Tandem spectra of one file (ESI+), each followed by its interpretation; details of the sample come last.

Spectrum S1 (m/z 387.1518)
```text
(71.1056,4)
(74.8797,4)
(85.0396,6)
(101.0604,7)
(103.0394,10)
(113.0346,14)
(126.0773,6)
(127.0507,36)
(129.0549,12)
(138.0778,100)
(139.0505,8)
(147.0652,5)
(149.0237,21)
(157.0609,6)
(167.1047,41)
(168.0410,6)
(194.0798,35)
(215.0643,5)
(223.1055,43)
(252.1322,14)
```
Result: Small ions: 168.0410 C6H6N3O3+, 157.0609 C6H9N2O3+, 139.0505 C6H7N2O2+, 138.0778 C5H8N5+, 129.0549 C6H9O3+, 127.0507 C5H7N2O2+, 113.0346 C4H5N2O2+, 103.0394 C4H7O3+, 101.0604 C5H9O2+, 85.0396 C3H5N2O+. Formula: undetermined. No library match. Eluted at 5.9 min.

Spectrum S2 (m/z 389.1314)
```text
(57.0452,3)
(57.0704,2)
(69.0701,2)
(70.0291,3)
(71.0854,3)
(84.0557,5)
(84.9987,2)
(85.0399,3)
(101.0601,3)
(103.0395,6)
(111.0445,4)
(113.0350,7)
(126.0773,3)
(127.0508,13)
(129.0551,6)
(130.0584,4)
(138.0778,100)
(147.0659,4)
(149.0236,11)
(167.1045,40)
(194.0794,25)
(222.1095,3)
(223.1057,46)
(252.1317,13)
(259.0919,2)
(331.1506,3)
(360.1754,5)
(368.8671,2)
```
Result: Small ions: 138.0778 C5H8N5+, 129.0551 C6H9O3+, 127.0508 C5H7N2O2+, 113.0350 C4H5N2O2+, 103.0395 C4H7O3+, 84.0557 C3H6N3+. Formula: undetermined. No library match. Eluted at 5.9 min.

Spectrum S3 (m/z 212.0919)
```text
(96.0890,14)
(99.9551,100)
(110.0334,18)
(120.0818,16) = C8H10N+ loss of C2H4O4
(128.1073,16) = C7H14NO+ loss of C3O3
(131.9750,15)
(138.0545,17) = C7H8NO2+ loss of C3H6O2
(140.0347,32) = C6H6NO3+ loss of C4H8O
(140.0705,15) = C7H10NO2+ loss of C3H4O2
(148.0395,19) = C8H6NO2+ loss of C2H8O2
(150.0546,15) = C8H8NO2+ loss of C2H6O2
(152.0353,26) = C7H6NO3+ loss of C3H8O
(152.0712,20) = C8H10NO2+ loss of C2H4O2
(166.0502,96) = C8H8NO3+ loss of C2H6O
(168.0650,17) = C8H10NO3+ loss of C2H4O
(170.0970,21)
(176.0194,26)
(184.0257,18)
(194.0451,36)
```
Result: Tentative composition C10H14NO4+. This spectrum alone may not be enough to confirm it. (p = 0.75). Eluted at 2.2 min.

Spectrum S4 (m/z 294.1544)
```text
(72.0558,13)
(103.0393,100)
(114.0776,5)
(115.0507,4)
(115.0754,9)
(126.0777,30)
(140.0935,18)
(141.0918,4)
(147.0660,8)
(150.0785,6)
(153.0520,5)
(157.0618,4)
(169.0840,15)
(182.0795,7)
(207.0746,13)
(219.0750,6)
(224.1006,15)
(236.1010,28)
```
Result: Small ions: 147.0660 C6H11O4+, 140.0935 C5H10N5+, 115.0754 C6H11O2+, 103.0393 C4H7O3+, 72.0558 C2H6N3+. Formula: undetermined. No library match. Eluted at 5.9 min.

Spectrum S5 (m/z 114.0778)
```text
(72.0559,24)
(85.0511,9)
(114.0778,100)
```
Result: C3H8N5+; most likely C3H7N5 as [M+H]+. No structure assigned. (p = 0.80). Eluted at 4.3 min.

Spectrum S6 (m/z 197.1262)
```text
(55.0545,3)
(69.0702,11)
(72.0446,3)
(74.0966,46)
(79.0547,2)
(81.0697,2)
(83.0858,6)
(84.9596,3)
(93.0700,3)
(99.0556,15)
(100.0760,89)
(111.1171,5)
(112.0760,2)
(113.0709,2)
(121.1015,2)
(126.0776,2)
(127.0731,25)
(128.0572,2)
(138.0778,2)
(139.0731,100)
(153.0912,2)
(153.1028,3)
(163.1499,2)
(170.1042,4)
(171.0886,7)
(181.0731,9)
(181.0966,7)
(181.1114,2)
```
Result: Small ions: 100.0760 C5H10NO+, 83.0858 C6H11+, 74.0966 C4H12N+, 69.0702 C5H9+. Formula: undetermined. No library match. Eluted at 4.5 min.

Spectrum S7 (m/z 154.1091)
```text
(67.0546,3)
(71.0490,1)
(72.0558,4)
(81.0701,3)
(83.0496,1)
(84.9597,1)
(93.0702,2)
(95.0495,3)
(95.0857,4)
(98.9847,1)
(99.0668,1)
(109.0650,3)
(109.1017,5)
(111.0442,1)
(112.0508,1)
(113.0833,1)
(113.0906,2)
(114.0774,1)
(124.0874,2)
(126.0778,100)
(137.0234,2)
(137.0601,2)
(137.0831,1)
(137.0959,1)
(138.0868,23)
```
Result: C6H12N5+; most likely C6H11N5 as [M+H]+. No structure assigned. (p = 0.74). Eluted at 4.7 min.

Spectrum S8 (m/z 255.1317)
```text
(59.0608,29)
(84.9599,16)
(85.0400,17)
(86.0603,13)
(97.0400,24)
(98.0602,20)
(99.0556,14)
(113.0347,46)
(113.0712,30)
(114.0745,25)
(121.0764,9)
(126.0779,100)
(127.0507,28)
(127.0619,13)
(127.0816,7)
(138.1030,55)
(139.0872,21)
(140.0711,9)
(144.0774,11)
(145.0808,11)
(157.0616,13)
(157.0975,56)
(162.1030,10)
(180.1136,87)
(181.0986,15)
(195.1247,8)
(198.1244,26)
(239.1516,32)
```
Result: Small ions: 162.1030 C9H12N3+, 157.0975 C7H13N2O2+, 138.1030 C7H12N3+, 113.0712 C5H9N2O+, 99.0556 C4H7N2O+, 98.0602 C5H8NO+, 86.0603 C4H8NO+, 85.0400 C3H5N2O+, 59.0608 C2H7N2+. Formula: undetermined. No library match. Eluted at 3.7 min.

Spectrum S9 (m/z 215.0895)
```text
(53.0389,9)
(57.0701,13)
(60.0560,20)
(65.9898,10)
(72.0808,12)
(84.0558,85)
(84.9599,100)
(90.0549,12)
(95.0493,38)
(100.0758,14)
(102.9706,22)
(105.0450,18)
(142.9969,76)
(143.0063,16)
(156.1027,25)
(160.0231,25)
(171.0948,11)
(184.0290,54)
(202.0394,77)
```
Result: Small ions: 105.0450 C6H5N2+, 90.0549 C3H8NO2+, 84.0558 C3H6N3+, 72.0808 C4H10N+, 57.0701 C4H9+, 53.0389 C4H5+. Formula: undetermined. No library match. Eluted at 6.0 min.

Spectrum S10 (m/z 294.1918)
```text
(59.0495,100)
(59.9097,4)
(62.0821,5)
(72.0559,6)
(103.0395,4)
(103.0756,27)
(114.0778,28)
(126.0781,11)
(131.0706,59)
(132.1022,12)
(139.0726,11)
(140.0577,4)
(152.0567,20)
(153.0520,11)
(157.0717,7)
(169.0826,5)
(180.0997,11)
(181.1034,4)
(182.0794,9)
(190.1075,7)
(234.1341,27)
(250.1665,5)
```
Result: Ranked ion formulas (unconfirmed): C13H28NO6+ 0.65. Under C13H28NO6+: main product ions: 250.1665 C11H24NO5+, 234.1341 C10H20NO5+, 190.1075 C8H16NO4+, 152.0567 C4H10NO5+, 131.0706 C6H11O3+, 103.0756 C5H11O2+, 103.0395 C4H7O3+, 59.0495 C3H7O+. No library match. Eluted at 4.7 min.

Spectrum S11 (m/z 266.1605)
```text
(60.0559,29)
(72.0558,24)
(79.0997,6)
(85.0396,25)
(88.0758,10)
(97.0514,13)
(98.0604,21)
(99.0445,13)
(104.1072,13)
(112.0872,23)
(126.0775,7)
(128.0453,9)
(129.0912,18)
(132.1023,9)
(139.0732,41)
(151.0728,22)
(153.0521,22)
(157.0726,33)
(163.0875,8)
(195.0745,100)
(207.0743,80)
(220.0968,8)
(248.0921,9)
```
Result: Precursor loses C6H10O5 to 104.1072. Small ions: 132.1023 C6H14NO2+, 129.0912 C7H13O2+, 112.0872 C5H10N3+, 104.1072 C5H14NO+, 97.0514 C3H5N4+, 88.0758 C4H10NO+, 85.0396 C3H5N2O+, 72.0558 C2H6N3+. Formula: undetermined. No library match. Eluted at 5.9 min.

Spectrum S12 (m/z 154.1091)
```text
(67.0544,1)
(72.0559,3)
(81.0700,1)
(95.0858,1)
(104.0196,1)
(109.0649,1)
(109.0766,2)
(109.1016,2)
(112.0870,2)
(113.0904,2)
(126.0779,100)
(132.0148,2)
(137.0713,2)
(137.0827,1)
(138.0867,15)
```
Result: C6H12N5+; most likely C6H11N5 as [M+H]+. No structure assigned. (p = 0.73). Eluted at 4.1 min.

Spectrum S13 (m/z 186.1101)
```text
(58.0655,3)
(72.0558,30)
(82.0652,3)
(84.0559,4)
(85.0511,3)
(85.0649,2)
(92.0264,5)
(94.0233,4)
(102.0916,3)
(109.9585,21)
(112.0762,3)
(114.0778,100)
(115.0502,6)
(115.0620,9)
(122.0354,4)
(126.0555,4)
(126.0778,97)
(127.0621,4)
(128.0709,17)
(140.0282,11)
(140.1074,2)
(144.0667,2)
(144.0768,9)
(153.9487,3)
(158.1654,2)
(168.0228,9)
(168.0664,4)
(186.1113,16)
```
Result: Small ions: 144.0768 C5H10N3O2+, 128.0709 C6H10NO2+, 115.0502 C4H7N2O2+. Formula: undetermined. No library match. Eluted at 4.5 min.

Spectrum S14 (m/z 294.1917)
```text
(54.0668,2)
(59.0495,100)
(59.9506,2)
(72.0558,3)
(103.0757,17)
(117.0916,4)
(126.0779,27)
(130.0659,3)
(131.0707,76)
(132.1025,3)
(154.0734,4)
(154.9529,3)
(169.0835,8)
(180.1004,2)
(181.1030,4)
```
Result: Ranked ion formulas (unconfirmed): C13H28NO6+ 0.61. Under C13H28NO6+: fragments: 131.0707 C6H11O3+, 117.0916 C6H13O2+, 103.0757 C5H11O2+, 59.0495 C3H7O+. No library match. Eluted at 4.1 min.

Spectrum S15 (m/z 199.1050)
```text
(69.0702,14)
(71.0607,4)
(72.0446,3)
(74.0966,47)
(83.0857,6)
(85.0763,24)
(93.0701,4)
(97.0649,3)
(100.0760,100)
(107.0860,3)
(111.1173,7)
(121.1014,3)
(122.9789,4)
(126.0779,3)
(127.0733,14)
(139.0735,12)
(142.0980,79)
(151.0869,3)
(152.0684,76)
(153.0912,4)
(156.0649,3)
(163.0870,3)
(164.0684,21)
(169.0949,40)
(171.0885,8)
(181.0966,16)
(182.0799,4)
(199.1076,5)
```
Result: Precursor loses CH2O to 169.0949, H2O + NH3 to 164.0684. Small ions: 142.0980 C6H12N3O+, 100.0760 C5H10NO+, 85.0763 C4H9N2+, 74.0966 C4H12N+, 69.0702 C5H9+. Formula: undetermined. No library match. Eluted at 5.8 min.

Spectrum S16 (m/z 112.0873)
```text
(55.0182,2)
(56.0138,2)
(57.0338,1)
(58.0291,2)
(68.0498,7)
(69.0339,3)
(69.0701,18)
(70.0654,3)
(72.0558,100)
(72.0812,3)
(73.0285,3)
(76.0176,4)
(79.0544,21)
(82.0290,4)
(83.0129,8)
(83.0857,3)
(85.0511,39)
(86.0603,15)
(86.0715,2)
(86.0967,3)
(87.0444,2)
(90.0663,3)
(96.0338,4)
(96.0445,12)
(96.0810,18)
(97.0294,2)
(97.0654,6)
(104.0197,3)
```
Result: Tentative composition C5H10N3+. This spectrum alone may not be enough to confirm it. Eluted at 5.4 min.

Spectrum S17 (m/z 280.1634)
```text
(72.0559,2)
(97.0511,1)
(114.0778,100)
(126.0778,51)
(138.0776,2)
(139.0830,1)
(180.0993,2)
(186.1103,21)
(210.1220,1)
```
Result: Tentative composition C16H23O4+. What was isolated is the M+1 isotope of that ion. Eluted at 4.5 min.

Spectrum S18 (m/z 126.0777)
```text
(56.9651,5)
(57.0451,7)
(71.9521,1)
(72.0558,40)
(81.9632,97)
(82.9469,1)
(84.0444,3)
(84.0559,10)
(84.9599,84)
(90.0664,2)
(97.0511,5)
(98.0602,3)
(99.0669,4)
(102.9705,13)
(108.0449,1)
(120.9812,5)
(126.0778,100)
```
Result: C4H8N5+; most likely C4H7N5 as [M+H]+. No structure assigned. Much of the strong signal is not assigned to this ion. Eluted at 4.4 min.

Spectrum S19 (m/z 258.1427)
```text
(57.0450,1)
(72.0558,2)
(84.0558,4) = C3H6N3+ loss of C4H10N6O2
(100.0758,1)
(114.0777,9)
(126.0778,88)
(138.0778,100) = C5H8N5+ loss of C2H8N4O2
(155.1046,1)
(186.1103,18)
(198.1103,68)
(258.1432,2) = C7H16N9O2+ (precursor)
```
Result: Tentative composition C7H16N9O2+. (p = 0.54). Eluted at 4.7 min.

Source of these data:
Instrument: Q Exactive
Preparation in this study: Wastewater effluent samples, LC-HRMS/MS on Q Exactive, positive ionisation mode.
Run details: material: wastewater effluent; method: positive mode LC-MS/MS Q Exactive
Study: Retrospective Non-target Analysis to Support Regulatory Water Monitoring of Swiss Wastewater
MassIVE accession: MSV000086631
